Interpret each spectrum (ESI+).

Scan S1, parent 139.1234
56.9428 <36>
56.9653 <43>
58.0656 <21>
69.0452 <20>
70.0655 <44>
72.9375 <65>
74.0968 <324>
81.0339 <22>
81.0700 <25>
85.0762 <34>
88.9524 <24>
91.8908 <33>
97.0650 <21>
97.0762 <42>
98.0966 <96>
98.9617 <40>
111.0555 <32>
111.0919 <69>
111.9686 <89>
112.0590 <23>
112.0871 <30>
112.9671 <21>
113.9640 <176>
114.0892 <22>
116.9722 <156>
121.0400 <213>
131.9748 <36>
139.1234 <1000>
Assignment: Ion formula probably C8H15N2+. A better scan would help confirm this. RT = 5.4 min

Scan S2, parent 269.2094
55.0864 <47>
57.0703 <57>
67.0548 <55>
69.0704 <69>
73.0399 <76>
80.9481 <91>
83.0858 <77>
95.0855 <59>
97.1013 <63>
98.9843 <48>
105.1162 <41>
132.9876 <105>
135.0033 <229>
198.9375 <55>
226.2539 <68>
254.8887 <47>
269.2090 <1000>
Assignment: Composition C14H30NaO3+; not identified further. Another ion of the same compound would help confirm this. RT = 5.4 min

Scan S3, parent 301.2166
81.0701 <935> [C6H9+]
83.0859 <368> [C6H11+]
88.0759 <336>
89.0599 <399>
90.9767 <1000>
91.8912 <217>
95.0855 <489> [C7H11+]
105.0701 <324> [C8H9+ (C12H20O2 lost)]
107.0857 <265> [C8H11+ (C12H18O2 lost)]
109.1013 <420> [C8H13+ (C12H16O2 lost)]
121.1013 <451> [C9H13+ (C11H16O2 lost)]
131.0856 <271> [C10H11+ (C10H18O2 lost)]
133.0864 <208>
133.1015 <290> [C10H13+ (C10H16O2 lost)]
135.1171 <251> [C10H15+ (C10H14O2 lost)]
147.1172 <240> [C11H15+ (C9H14O2 lost)]
161.1328 <241> [C12H17+ (C8H12O2 lost)]
163.1486 <258> [C12H19+ (C8H10O2 lost)]
164.9210 <210>
177.0913 <342> [C11H13O2+ (C9H16 lost)]
187.1491 <385> [C14H19+ (C6H10O2 lost)]
247.2061 <329> [C17H27O+ (C3H2O lost)]
255.2109 <539> [C19H27+ (CH2O2 lost)]
265.2169 <952>
266.2200 <260>
283.2275 <545>
301.2172 <490> [precursor]
Assignment: Ion C20H29O2+, likely [M+H]+ of C20H28O2; structure open. RT = 5.4 min.
Chance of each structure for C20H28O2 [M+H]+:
  Grandiflorenic acid, C=C1CC23CCC4C(C)(C(=O)O)CCCC4(C)C2=CCC1C3 10%
  Villosin, C=C1CCC2C(C)(C)CCCC2(C)C1C=CC1=CCOC1=O 6%
  Jolkinolide E, CC1=C2C=C3CCC4C(C)(C)CCCC4(C)C3CC2OC1=O 5%
  C=C1CCC2C(C)(C)CCCC2(C)C1C=CC1=CC(=O)OC1 3%
  other 76%

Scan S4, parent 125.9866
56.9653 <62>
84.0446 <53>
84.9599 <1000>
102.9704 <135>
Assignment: Reads as calcium adduct ion (CaC3H4NO2+). RT = 5.4 min

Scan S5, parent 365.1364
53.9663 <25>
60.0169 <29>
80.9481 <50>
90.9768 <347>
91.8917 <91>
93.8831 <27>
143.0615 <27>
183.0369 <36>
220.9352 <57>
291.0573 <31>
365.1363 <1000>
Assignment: Composition C20H22NaO5+; not identified further. Another ion of the same compound would help confirm this. RT = 5.5 min

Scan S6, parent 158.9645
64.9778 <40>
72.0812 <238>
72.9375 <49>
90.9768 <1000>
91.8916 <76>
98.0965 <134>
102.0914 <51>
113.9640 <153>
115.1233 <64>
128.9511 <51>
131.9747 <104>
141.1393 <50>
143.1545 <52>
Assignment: Reads as inorganic or metal-containing ion. A better scan would help confirm this. RT = 5.5 min

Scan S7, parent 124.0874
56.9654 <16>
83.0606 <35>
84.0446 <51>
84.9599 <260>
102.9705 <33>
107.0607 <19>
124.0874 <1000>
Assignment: Ion formula probably C6H10N3+. The call may need more than this one scan. RT = 5.6 min

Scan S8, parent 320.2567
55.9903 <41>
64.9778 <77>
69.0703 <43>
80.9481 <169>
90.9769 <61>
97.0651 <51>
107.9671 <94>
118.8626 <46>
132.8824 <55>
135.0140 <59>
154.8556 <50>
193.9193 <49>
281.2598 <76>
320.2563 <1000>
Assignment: Composition C18H35NNaO2+; not identified further. Another ion of the same compound would help confirm this. RT = 5.6 min

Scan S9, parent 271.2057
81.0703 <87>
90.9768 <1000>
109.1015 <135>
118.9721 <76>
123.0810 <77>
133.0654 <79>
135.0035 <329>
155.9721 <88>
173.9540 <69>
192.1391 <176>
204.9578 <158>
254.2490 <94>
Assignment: Ion formula probably C19H27O+. A better scan would help confirm this. Much of the strong signal is not assigned to this ion. RT = 5.6 min

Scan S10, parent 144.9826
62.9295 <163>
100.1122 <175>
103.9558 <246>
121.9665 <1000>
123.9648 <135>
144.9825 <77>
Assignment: Reads as inorganic or metal-containing ion. RT = 5.6 min

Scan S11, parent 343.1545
105.0337 <619> [C7H5O+]
163.0756 <1000> [C10H11O2+ (C10H12O3 lost)]
164.0791 <109>
Assignment: [M+H]+ of C20H22O5; best candidate, uncertain: Di(propylene glycol) dibenzoate, CC(COCC(C)OC(=O)c1ccccc1)OC(=O)c1ccccc1. Class: Benzene and substituted derivatives. RT = 5.7 min.
Chance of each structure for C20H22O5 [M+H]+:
  Di(propylene glycol) dibenzoate, CC(COCC(C)OC(=O)c1ccccc1)OC(=O)c1ccccc1 61%
  2-(2-benzoyloxypropoxy)propyl benzoate, CC(COC(=O)c1ccccc1)OCC(C)OC(=O)c1ccccc1 11%
  3-(3-benzoyloxypropoxy)propyl benzoate, O=C(OCCCOCCCOC(=O)c1ccccc1)c1ccccc1 10%
  2-(1-benzoyloxypropan-2-yloxy)propyl benzoate, CC(COC(=O)c1ccccc1)OC(C)COC(=O)c1ccccc1 9%
  other 9%

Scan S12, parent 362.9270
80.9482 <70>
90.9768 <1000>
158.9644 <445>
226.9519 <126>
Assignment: Reads as salt cluster ion (C5H5O10Na6+). RT = 5.7 min

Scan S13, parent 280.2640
55.0548 <219> [C4H7+]
57.0705 <179> [C4H9+]
67.0546 <443> [C5H7+]
69.0703 <613> [C5H9+]
81.0701 <888> [C6H9+ (C12H25NO lost)]
82.9452 <399>
83.0858 <528> [C6H11+ (C12H23NO lost)]
90.9768 <202>
93.0700 <183> [C7H9+ (C11H25NO lost)]
95.0857 <1000> [C7H11+ (C11H23NO lost)]
97.1013 <334> [C7H13+ (C11H21NO lost)]
100.0759 <177> [C5H10NO+ (C13H24 lost)]
107.0859 <248> [C8H11+ (C10H23NO lost)]
109.1015 <556> [C8H13+ (C10H21NO lost)]
119.0859 <218> [C9H11+ (C9H23NO lost)]
121.1014 <308> [C9H13+ (C9H21NO lost)]
123.1170 <319> [C9H15+ (C9H19NO lost)]
133.1015 <197> [C10H13+ (C8H21NO lost)]
135.1173 <199> [C10H15+ (C8H19NO lost)]
137.1330 <188> [C10H17+ (C8H17NO lost)]
147.1173 <217> [C11H15+ (C7H19NO lost)]
161.1328 <191>
163.1485 <163> [C12H19+ (C6H15NO lost)]
165.1643 <190> [C12H21+ (C6H13NO lost)]
225.1029 <231>
245.2264 <513> [C18H29+ (H2O + NH3 lost)]
263.2375 <509> [C18H31O+ (NH3 lost)]
280.2640 <450> [precursor]
Assignment: Composition C18H34NO+; not identified further. RT = 5.7 min

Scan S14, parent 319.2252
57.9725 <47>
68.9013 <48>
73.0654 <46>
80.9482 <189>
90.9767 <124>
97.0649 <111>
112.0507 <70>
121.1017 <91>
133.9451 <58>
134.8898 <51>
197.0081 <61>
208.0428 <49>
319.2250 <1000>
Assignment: Ion formula probably C18H32NaO3+. Another ion of the same compound would help confirm this. RT = 5.7 min

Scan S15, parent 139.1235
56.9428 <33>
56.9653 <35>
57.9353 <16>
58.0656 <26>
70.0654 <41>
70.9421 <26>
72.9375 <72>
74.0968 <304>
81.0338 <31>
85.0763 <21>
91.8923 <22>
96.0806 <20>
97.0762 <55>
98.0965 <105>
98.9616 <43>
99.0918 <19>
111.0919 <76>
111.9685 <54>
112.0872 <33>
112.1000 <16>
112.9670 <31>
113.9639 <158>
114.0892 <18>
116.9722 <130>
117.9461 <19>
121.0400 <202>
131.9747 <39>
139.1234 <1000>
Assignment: Ion formula probably C8H15N2+. The call may need more than this one scan. RT = 5.8 min

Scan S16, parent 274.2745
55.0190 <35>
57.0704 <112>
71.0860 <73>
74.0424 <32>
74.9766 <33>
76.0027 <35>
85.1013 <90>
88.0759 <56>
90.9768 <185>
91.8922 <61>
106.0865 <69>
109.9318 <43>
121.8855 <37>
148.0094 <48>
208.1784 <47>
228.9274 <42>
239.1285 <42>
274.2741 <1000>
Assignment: Ion C16H36NO2+, likely [M+H]+ of C16H35NO2; structure open. RT = 5.8 min

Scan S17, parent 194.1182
58.0657 <140> [C3H8N+ (C8H8O2 lost)]
60.0449 <30> [C2H6NO+ (C9H10O lost)]
73.0287 <32> [C3H5O2+ (C8H11N lost)]
89.0599 <313>
91.8920 <40>
93.0700 <41> [C7H9+ (C4H7NO2 lost)]
107.0493 <25> [C7H7O+ (C4H9NO lost)]
107.0858 <35> [C8H11+ (C3H5NO2 lost)]
113.9638 <30>
126.9723 <28>
130.0171 <68>
131.9514 <27>
133.0863 <64>
135.0444 <499> [C8H7O2+ (C3H9N lost)]
135.1171 <271> [C10H15+ (CHNO2 lost)]
136.0477 <56>
136.1207 <26>
149.0603 <26> [C9H9O2+ (C2H7N lost)]
149.9619 <30>
175.9682 <21>
194.1182 <1000> [precursor]
Assignment: Ion formula probably C11H16NO2+. RT = 5.8 min.
Chance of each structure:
  (3-carboxyphenyl)methyl-trimethylazanium, C[N+](C)(C)Cc1cccc(C(=O)O)c1 as [M]+ 30%
  (4-carboxyphenyl)methyl-trimethylazanium, C[N+](C)(C)Cc1ccc(C(=O)O)cc1 as [M]+ 17%
  1,3-Benzodioxolylbutanamine, CCC(N)Cc1ccc2c(c1)OCO2 as [M+H]+ 7%
  other 46%

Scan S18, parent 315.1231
90.9768 <42>
105.0337 <160> [C7H5O+]
149.0600 <1000> [C9H9O2+ (C9H10O3 lost)]
150.0634 <119>
Assignment: [M+H]+ of C18H18O5; best candidate, uncertain: Diethylene glycol dibenzoate, O=C(OCCOCCOC(=O)c1ccccc1)c1ccccc1. RT = 5.8 min.
Chance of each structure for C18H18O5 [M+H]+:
  Diethylene glycol dibenzoate, O=C(OCCOCCOC(=O)c1ccccc1)c1ccccc1 68%
  other 32%

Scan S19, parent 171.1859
72.0448 <72>
72.0811 <58> [C4H10N+ (C6H13N lost)]
86.0966 <43> [C5H12N+ (C5H11N lost)]
88.9528 <93>
89.0711 <102>
100.1122 <1000> [C6H14N+ (C4H9N lost)]
101.1156 <79>
113.1076 <42> [C6H13N2+ (C4H10 lost)]
128.1438 <73> [C8H18N+ (C2H5N lost)]
130.0615 <77>
142.1468 <198>
171.1861 <129> [precursor]
Assignment: Ion C10H23N2+, likely [M+H]+ of C10H22N2; structure open. RT = 5.8 min

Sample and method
Source: Homo sapiens
Acquired on: Q Exactive
Material: serum
Study: U19 T1000 Serum Untargeted Metabolomics
Tags: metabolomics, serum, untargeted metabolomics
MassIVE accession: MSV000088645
